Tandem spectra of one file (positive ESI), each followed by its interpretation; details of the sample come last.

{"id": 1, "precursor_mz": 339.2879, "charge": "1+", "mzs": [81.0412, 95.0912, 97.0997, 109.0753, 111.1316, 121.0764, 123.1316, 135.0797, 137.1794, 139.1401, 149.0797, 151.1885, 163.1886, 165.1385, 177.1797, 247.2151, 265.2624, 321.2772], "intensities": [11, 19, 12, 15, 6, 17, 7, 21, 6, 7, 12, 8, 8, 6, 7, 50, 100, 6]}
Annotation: Ion formula C21H39O3+; adduct and structure open. A better scan would help confirm this. Some main peaks are unassigned, so the spectrum may be mixed. Retention 23.4 min.

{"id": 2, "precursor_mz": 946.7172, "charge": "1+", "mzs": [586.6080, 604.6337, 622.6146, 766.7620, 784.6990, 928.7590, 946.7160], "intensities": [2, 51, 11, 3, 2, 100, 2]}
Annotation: Ion formula C52H100NO13+; adduct and structure open. A better scan would help confirm this. Some main peaks are unassigned, so the spectrum may be mixed. Retention 23.1 min.

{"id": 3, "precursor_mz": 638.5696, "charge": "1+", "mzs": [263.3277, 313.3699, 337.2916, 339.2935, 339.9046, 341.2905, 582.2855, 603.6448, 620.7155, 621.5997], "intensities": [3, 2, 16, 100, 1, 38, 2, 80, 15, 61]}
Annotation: Ion formula probably C39H76NO5+. Some main peaks are unassigned, so the spectrum may be mixed. Retention 23.5 min.

{"id": 4, "precursor_mz": 795.6338, "charge": "1+", "mzs": [146.9818, 184.0733, 572.5767, 590.5880, 612.5683, 736.5618, 795.6353], "intensities": [13, 1, 3, 2, 100, 34, 2], "ion": ["C2H5NaO4P+", "", "", "", "", "C41H80NNaO6P+ (loss of C3H9N)", "precursor"]}
Annotation: C44H89N2NaO6P+; most likely C44H89N2O6P as [M+Na]+. No structure assigned. Likely class: Sphingolipids. Estimated probability 0.76. Retention 22.7 min.

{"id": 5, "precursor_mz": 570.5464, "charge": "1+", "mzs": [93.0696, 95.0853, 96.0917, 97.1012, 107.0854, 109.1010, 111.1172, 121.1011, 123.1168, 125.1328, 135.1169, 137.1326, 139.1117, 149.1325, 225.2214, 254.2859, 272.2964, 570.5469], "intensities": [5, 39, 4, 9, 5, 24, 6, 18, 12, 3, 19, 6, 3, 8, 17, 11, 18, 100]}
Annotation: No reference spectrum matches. Candidate ion formulas, none certain: C35H72NO4+ (82% of fragment height). By mass alone: 149.1325 C11H17+, 139.1117 C9H15O+, 137.1326 C10H17+, 135.1169 C10H15+, 125.1328 C9H17+, 123.1168 C9H15+, 121.1011 C9H13+, 111.1172 C8H15+, 109.1010 C8H13+, 107.0854 C8H11+, 97.1012 C7H13+, 95.0853 C7H11+, 93.0696 C7H9+. Retention 22.7 min.

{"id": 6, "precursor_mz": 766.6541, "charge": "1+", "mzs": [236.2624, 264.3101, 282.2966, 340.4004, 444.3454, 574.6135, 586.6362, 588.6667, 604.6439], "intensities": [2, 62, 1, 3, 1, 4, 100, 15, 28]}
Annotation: Ion formula C46H88NO7+; adduct and structure open. A better scan would help confirm this. Retention 23.5 min.

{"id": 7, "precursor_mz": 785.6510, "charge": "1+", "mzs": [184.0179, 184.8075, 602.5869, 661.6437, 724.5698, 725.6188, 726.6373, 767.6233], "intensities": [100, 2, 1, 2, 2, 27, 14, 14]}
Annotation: Ion formula C45H90N2O6P+; adduct and structure open. A better scan would help confirm this. Retention 22.6 min.

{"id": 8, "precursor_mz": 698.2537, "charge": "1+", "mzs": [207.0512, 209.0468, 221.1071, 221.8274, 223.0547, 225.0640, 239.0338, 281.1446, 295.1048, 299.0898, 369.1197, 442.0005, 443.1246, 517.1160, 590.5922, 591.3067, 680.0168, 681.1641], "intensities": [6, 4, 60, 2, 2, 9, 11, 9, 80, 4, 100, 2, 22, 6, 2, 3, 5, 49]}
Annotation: Reads as siloxane background ion. A better scan would help confirm this. Estimated probability 0.93. Retention 23.2 min.

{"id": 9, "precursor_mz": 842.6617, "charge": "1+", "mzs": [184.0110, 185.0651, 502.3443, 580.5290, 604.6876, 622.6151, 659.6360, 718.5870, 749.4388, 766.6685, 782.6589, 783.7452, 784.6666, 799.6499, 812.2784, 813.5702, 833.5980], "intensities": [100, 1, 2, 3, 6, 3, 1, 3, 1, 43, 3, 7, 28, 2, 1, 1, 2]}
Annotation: Ion formula probably C48H93NO8P+. A better scan would help confirm this. Some main peaks are unassigned, so the spectrum may be mixed. Retention 23.6 min.

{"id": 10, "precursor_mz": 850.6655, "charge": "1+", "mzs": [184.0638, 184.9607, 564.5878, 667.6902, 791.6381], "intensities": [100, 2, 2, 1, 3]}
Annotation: Tentatively the lipid PC 42:3 (C50H94NO8P, [M+H-H2O]+). A better scan would help confirm this. Estimated probability 0.66. Retention 23.0 min.

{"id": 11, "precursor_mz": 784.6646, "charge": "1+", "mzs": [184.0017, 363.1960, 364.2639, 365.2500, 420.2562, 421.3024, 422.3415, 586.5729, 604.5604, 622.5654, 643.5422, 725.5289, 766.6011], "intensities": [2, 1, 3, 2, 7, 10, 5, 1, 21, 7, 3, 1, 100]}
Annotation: Ion formula C46H90NO8+; adduct and structure open. A better scan would help confirm this. Some main peaks are unassigned, so the spectrum may be mixed. Retention 23.5 min.

{"id": 12, "precursor_mz": 813.6820, "charge": "1+", "mzs": [184.0277, 184.8233, 667.6558, 689.6016, 753.5504, 795.6396], "intensities": [100, 2, 3, 16, 2, 20], "ion": ["C8H9O3P+•", "", "", "C44H82O3P+", "", ""]}
Annotation: C47H94N2O6P+; most likely C47H93N2O6P as [M+H]+. No structure assigned. A better scan would help confirm this. Estimated probability 0.76. Retention 23.0 min.

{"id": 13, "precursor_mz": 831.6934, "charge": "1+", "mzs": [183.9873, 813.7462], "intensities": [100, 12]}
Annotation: Ion formula probably C47H96N2O7P+. A better scan would help confirm this. Retention 22.6 min.

{"id": 14, "precursor_mz": 837.6800, "charge": "1+", "mzs": [146.9818, 184.0733, 632.6336, 652.5969, 653.6021, 654.6141, 777.5959, 778.6068, 837.6801], "intensities": [19, 1, 6, 2, 9, 100, 3, 56, 6], "ion": ["C2H5NaO4P+", "", "C42H82NO2+", "", "", "C42H81NNaO2+", "", "C44H86NNaO6P+ (loss of C3H9N)", "precursor"]}
Annotation: Probably SM 42:1;O2, C47H95N2O6P, as [M+Na]+. Estimated probability 0.87. Retention 23.6 min.

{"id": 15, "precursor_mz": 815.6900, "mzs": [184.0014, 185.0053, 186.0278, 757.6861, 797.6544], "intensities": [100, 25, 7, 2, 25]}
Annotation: Ion formula probably C47H94N2O6P+. What was isolated is the M+2 isotope of that ion. Retention 23.4 min.

{"id": 16, "precursor_mz": 848.6507, "charge": "1+", "mzs": [183.9920, 526.3096, 562.4847, 664.6313, 665.5454, 788.5637, 789.5884], "intensities": [100, 16, 3, 2, 3, 38, 46], "ion": ["C7H5O4P+•", "", "", "", "", "", ""]}
Annotation: Ion formula probably C50H91NO7P+. A better scan would help confirm this. Estimated probability 0.78. Retention 22.8 min.

{"id": 17, "precursor_mz": 792.6696, "charge": "1+", "mzs": [184.0733, 252.2686, 264.2685, 266.2839, 282.2789, 600.6063, 612.6083, 614.6236, 630.6186, 667.6195], "intensities": [2, 12, 100, 2, 11, 1, 2, 4, 2, 2], "ion": ["", "C17H34N+", "C18H34N+", "", "C18H36NO+", "", "", "C42H80NO+", "", ""]}
Annotation: Probably HexCer 42:2;O2, C48H91NO8, as [M+H-H2O]+. Estimated probability 0.82. Retention 23.5 min.

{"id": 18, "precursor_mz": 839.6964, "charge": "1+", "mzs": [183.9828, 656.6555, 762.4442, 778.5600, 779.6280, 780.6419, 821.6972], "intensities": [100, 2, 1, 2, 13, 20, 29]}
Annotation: Ion formula probably C49H96N2O6P+. A better scan would help confirm this. Some main peaks are unassigned, so the spectrum may be mixed. Retention 23.4 min.

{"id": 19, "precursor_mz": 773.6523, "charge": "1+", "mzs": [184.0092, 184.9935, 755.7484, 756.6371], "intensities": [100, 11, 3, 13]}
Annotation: Ion formula probably C44H90N2O6P+. A better scan would help confirm this. Some main peaks are unassigned, so the spectrum may be mixed. Retention 22.8 min.

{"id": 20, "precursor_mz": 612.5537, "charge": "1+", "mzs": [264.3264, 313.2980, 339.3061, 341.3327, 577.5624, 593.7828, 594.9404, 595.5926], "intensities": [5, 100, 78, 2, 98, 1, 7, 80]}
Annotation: Ion formula probably C37H74NO5+. Some main peaks are unassigned, so the spectrum may be mixed. Retention 23.3 min.

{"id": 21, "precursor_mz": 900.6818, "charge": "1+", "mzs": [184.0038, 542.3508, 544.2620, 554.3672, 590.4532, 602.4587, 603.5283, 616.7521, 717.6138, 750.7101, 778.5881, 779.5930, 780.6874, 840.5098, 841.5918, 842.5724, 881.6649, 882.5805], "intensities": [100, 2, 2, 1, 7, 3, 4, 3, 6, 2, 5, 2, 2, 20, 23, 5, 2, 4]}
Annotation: Ion formula probably C54H95NO7P+. A better scan would help confirm this. Retention 22.9 min.

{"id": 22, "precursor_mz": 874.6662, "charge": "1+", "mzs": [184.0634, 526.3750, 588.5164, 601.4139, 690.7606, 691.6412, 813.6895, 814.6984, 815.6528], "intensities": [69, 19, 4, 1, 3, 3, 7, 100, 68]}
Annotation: Ion formula probably C52H93NO7P+. A better scan would help confirm this. Retention 23.0 min.

{"id": 23, "precursor_mz": 780.5887, "charge": "1+", "mzs": [294.2236, 389.2692, 392.2336, 512.2496, 639.5753, 721.4852, 762.5521], "intensities": [2, 40, 100, 2, 4, 1, 12], "ion": ["", "C24H37O4+", "C22H35NO3P+", "", "", "", "C45H79O7P+•"]}
Annotation: Tentatively the lipid PE 40:3 (C45H84NO8P, [M+H-H2O]+). Estimated probability 0.59. Retention 22.8 min.

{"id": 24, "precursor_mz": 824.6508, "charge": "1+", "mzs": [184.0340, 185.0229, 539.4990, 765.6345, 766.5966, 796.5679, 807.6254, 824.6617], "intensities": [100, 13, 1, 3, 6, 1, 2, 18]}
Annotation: Ion formula probably C48H91NO7P+. Some main peaks are unassigned, so the spectrum may be mixed. Retention 23.0 min.

{"id": 25, "precursor_mz": 577.5165, "charge": "1+", "mzs": [121.0277, 123.0223, 135.1520, 137.1217, 149.0962, 151.0985, 165.1133, 221.1659, 239.1637, 247.1867, 265.2164, 266.2491, 297.2603, 313.2392, 321.2693, 503.5081, 558.5757, 559.5701], "intensities": [4, 4, 11, 5, 8, 5, 5, 5, 43, 24, 100, 3, 3, 27, 18, 10, 3, 3], "ion": ["", "", "", "", "C10H13O+", "", "", "", "C14H23O3+", "", "C17H29O2+", "", "", "", "", "", "", ""]}
Annotation: C37H69O4+; most likely C37H70O5 as [M+H-H2O]+. No structure assigned. Likely class: Glycerolipids. A better scan would help confirm this. Estimated probability 0.88. Retention 23.3 min.

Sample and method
Organism: Homo sapiens
Mass spectrometer: LTQ Velos ETD
Study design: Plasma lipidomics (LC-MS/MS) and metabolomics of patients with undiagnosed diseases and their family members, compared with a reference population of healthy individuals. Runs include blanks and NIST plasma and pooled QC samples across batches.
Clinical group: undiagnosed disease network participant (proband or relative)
Material: blood plasma
Method: LC-MS/MS lipidomics, positive mode
Dataset: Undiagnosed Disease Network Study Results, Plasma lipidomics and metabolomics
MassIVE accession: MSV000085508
